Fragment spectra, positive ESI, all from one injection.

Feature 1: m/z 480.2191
strong (>30%): 230.1393 [C11H20NO4+] 396.1786 426.1886 [C19H28N3O8+ (3 H2O lost)] 444.1996 [C19H30N3O9+ (2 H2O lost)] 462.2094 [C19H32N3O10+ (H2O lost)] 480.2181 [C19H34N3O11+ (precursor)]
medium (5-30%): 164.1068 [C10H14NO+] 194.1176 [C11H16NO2+] 196.1328 [C11H18NO2+] 205.0831 [C7H13N2O5+] 212.1283 [C11H18NO3+] 229.1184 [C10H17N2O4+] 251.1016 279.1362 283.0913 307.1289 318.1672 [C13H24N3O6+ (C6H10O5 lost)] 397.1785 408.1753 [C16H28N2O10+•] 427.1908 445.1968 463.2096
Interpretation: Likely formula C19H33N3O11 ([M+H]+, ion C19H34N3O11+). (p = 0.79). RT = 126 s.
Ranked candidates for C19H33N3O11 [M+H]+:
  CC(C)CC(NCC(=O)C(O)C(O)C(O)CO)C(=O)NC(CC(=O)O)C(=O)NC(C)C(=O)O (in silico): 0.12
  something else: 0.88

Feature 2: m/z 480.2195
strong (>30%): 230.1398 [C11H20NO4+] 396.1765 [C18H26N3O7+ (CH8O4 lost)] 444.1988 [C19H30N3O9+ (2 H2O lost)] 462.2077 [C19H32N3O10+ (H2O lost)] 480.2205 [C19H34N3O11+ (precursor)]
medium (5-30%): 86.0967 [C5H12N+] 164.1079 [C10H14NO+] 194.1192 196.1333 [C11H18NO2+] 212.1289 [C11H18NO3+] 251.1004 279.1329 283.0937 307.1307 318.1698 [C18H24NO4+ (CH10N2O7 lost)] 327.1549 [C15H23N2O6+ (C4H11NO5 lost)] 397.1794 408.1792 426.1837 427.1885 445.2018 463.2139
Interpretation: Likely formula C19H33N3O11 ([M+H]+, ion C19H34N3O11+). (p = 0.79). RT = 127 s.
Ranked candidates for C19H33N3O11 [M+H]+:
  CC(C)CC(NCC(=O)C(O)C(O)C(O)CO)C(=O)NC(CC(=O)O)C(=O)NC(C)C(=O)O (in silico): 0.12
  something else: 0.88

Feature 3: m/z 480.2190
strong (>30%): 251.1024 [C12H15N2O4+] 396.1768 [C18H26N3O7+ (CH8O4 lost)] 426.1875 [C19H28N3O8+ (3 H2O lost)] 444.1985 [C19H30N3O9+ (2 H2O lost)] 462.2089 [C19H32N3O10+ (H2O lost)] 480.2190 [C19H34N3O11+ (precursor)]
medium (5-30%): 86.0974 [C5H12N+] 164.1080 [C10H14NO+] 196.1351 212.1298 230.1375 279.1331 283.0948 307.1294 318.1651 397.1813 408.1740 [C16H28N2O10+•] 427.1917 445.2006 463.2147
weak (<5%): 194.1171 [C11H16NO2+] 231.1437
Interpretation: Likely formula C19H33N3O11 ([M+H]+, ion C19H34N3O11+). (p = 0.79). RT = 128 s.
Ranked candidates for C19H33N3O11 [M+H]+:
  CC(C)CC(NCC(=O)C(O)C(O)C(O)CO)C(=O)NC(CC(=O)O)C(=O)NC(C)C(=O)O (in silico): 0.12
  something else: 0.88

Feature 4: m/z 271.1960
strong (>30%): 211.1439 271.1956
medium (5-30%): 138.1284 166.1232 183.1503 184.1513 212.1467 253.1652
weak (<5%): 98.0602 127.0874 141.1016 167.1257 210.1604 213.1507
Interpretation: Fragments with one fitting formula: 138.1284 C9H16N+. RT = 130 s

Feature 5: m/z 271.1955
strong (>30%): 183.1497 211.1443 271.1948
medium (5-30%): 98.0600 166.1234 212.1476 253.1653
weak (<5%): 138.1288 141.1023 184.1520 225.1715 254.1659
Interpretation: No annotation. RT = 131 s

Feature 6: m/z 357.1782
strong (>30%): 116.0699 [C5H10NO2+] 133.0612 [C4H9N2O3+] 211.1088 [C10H15N2O3+ (C5H10N2O3 lost)]
medium (5-30%): 84.0460 84.0819 [C5H10N+] 86.0960 [C5H12N+] 102.0548 [C4H8NO2+] 129.0615 134.0680 139.0849 141.1026 [C7H13N2O+] 147.0760 [C5H11N2O3+] 167.0812 [C8H11N2O2+ (C7H14N2O4 lost)] 169.0969 [C8H13N2O2+ (C7H12N2O4 lost)] 187.1071 [C8H15N2O3+ (C7H10N2O3 lost)] 197.1273 198.1176 209.0947 [C13H11N3+•] 212.1132 226.1190 [C10H16N3O3+ (C5H9NO3 lost)] 241.0816 [C10H13N2O5+ (C5H12N2O lost)] 244.1268
Interpretation: Tentative composition C15H25N4O6+. A better scan would help confirm this. (p = 0.79). RT = 131 s

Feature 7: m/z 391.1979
strong (>30%): 391.1978 [C19H27N4O5+ (precursor)]
medium (5-30%): 84.0808 [C5H10N+] 129.1026 [C6H13N2O+] 147.1124 [C6H15N2O2+] 175.0866 [C10H11N2O+] 203.0817 [C11H11N2O2+ (C8H16N2O3 lost)] 230.1391 [C11H20NO4+ (C8H7N3O lost)] 245.0918 [C13H13N2O3+ (C6H14N2O2 lost)] 309.1814 [C16H25N2O4+ (C3H2N2O lost)] 357.2025 375.2135
weak (<5%): 130.0655 [C9H8N+] 130.0870 [C6H12NO2+] 147.0896 164.1061 [C8H12N4+•] 204.0846 212.1268 [C9H16N4O2+•] 231.1722 246.0955 339.1920 358.2035 373.1917
Interpretation: Likely formula C19H26N4O5 ([M+H]+, ion C19H27N4O5+). (p = 0.80). RT = 131 s.
Ranked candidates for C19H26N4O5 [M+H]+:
  NCCCCC(NC(=O)CC1NC(=O)C(Cc2ccccc2)NC1=O)C(=O)O (in silico): 0.15
  something else: 0.85

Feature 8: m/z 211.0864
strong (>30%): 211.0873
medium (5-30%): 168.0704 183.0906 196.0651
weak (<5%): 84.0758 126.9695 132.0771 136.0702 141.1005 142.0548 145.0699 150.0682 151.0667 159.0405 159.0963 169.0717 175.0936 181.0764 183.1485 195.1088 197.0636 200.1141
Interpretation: Ion formula C13H11N2O+; adduct and structure open. A better scan would help confirm this. RT = 132 s

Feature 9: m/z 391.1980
strong (>30%): 391.1976 [C19H27N4O5+ (precursor)]
medium (5-30%): 129.1027 [C6H13N2O+] 147.1124 [C6H15N2O2+] 175.0867 [C10H11N2O+] 203.0821 [C11H11N2O2+ (C8H16N2O3 lost)] 245.0921 [C13H13N2O3+ (C6H14N2O2 lost)] 309.1818 [C16H25N2O4+ (C3H2N2O lost)] 357.2017 375.2133
weak (<5%): 84.0808 [C5H10N+] 130.0659 [C9H8N+] 130.0859 [C6H12NO2+] 157.0759 [C10H9N2+] 158.0606 [C10H8NO+] 164.1071 [C10H14NO+] 204.0853 212.1289 [C11H18NO3+ (C8H9N3O2 lost)] 230.1393 [C11H20NO4+ (C8H7N3O lost)] 231.1712 [C11H23N2O3+ (C8H4N2O2 lost)] 246.0953 355.1794 373.1925
Interpretation: Likely formula C19H26N4O5 ([M+H]+, ion C19H27N4O5+). (p = 0.80). RT = 132 s.
Ranked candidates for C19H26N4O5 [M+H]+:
  NCCCCC(NC(=O)CC1NC(=O)C(Cc2ccccc2)NC1=O)C(=O)O (in silico): 0.15
  something else: 0.85

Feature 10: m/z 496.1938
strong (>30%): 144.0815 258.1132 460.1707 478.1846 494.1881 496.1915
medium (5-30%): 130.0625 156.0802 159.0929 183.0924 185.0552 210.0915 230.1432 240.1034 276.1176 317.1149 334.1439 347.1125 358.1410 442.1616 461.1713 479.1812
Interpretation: Losses from the precursor: H2O to 478.1846, 3 H2O to 442.1616. Fragments with one fitting formula: 144.0815 C10H10N+. RT = 133 s

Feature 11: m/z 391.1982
strong (>30%): 391.1982 [C19H27N4O5+ (precursor)]
medium (5-30%): 84.0810 [C5H10N+] 129.1026 [C6H13N2O+] 175.0871 [C10H11N2O+] 203.0816 [C11H11N2O2+ (C8H16N2O3 lost)] 230.1387 [C11H20NO4+ (C8H7N3O lost)] 245.0919 [C13H13N2O3+ (C6H14N2O2 lost)] 309.1811 [C16H25N2O4+ (C3H2N2O lost)] 357.2018
weak (<5%): 130.0647 [C9H8N+] 130.0852 147.0919 [C9H11N2+] 147.1129 [C6H15N2O2+] 157.0763 [C10H9N2+] 164.1075 [C10H14NO+] 176.0891 212.1287 [C11H18NO3+ (C8H9N3O2 lost)] 246.0951 307.1639 355.1861 373.1946 375.2118
Interpretation: Likely formula C19H26N4O5 ([M+H]+, ion C19H27N4O5+). (p = 0.80). RT = 133 s.
Ranked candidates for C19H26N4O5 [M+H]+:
  NCCCCC(NC(=O)CC1NC(=O)C(Cc2ccccc2)NC1=O)C(=O)O (in silico): 0.15
  something else: 0.85

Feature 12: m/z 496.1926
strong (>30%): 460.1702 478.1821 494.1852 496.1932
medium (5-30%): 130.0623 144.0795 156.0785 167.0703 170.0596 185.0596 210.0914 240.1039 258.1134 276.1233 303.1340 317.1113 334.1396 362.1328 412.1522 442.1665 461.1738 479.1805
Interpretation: Losses from the precursor: H2O to 478.1821, C6H10O5 to 334.1396. RT = 133 s

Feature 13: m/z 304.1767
strong (>30%): 245.1275 [C12H15N5O+•] 304.1779 [C15H22N5O2+ (precursor)]
medium (5-30%): 120.0829 184.0463 200.1037 217.1334 [C13H17N2O+ (C2H5N3O lost)] 246.1319 287.1521
weak (<5%): 130.0668 158.0601 [C10H8NO+ (C5H14N4O lost)] 171.9868 172.1133 [C12H14N+ (C3H8N4O2 lost)] 173.1051 175.0881 195.0834 213.9917 218.1285 [C12H16N3O+ (C3H6N2O lost)] 245.0378 245.1839 257.0527 285.1826 288.1472
Interpretation: [M+H]+ of C15H21N5O2; probably N=C(N)NCCCC1NC(=O)C(Cc2ccccc2)NC1=O or a near isomer. (p = 0.71). RT = 133 s.
Ranked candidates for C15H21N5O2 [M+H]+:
  N=C(N)NCCCC1NC(=O)C(Cc2ccccc2)NC1=O: 0.71
  something else: 0.29

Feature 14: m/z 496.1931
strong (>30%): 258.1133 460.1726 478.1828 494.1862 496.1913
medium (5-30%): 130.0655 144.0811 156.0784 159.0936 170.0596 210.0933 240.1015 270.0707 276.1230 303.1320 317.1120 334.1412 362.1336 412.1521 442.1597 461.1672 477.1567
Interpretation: Losses from the precursor: H2O to 478.1828, 2 H2O to 460.1726, C6H10O5 to 334.1412. Fragments with one fitting formula: 144.0811 C10H10N+, 130.0655 C9H8N+. RT = 134 s

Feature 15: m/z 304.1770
strong (>30%): 245.1287 [C14H17N2O2+ (CH5N3 lost)] 304.1771 [C15H22N5O2+ (precursor)]
medium (5-30%): 200.1058 [C11H12N4+•] 217.1343 [C13H17N2O+ (C2H5N3O lost)] 246.1318 287.1499 [C15H19N4O2+ (NH3 lost)]
weak (<5%): 84.0817 [C5H10N+] 98.0614 118.0656 [C8H8N+ (C7H14N4O2 lost)] 120.0839 127.0480 128.1048 156.0765 [C6H10N3O2+ (C9H12N2 lost)] 170.0974 [C12H12N+ (C3H10N4O2 lost)] 171.9878 173.0547 175.0860 184.0409 213.9991 218.1363 244.0297 247.1315
Interpretation: Tentatively N=C(N)NCCCC1NC(=O)C(Cc2ccccc2)NC1=O or a related isomer (C15H21N5O2, [M+H]+). (p = 0.62). RT = 134 s.
Ranked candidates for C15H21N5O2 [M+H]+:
  N=C(N)NCCCC1NC(=O)C(Cc2ccccc2)NC1=O: 0.62
  something else: 0.38

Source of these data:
Species: Homo sapiens
Instrument: maXis impact HD
Sample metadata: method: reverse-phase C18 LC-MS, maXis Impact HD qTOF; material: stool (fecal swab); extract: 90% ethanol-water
Study: American Gut Phase 1 - Metabolomics
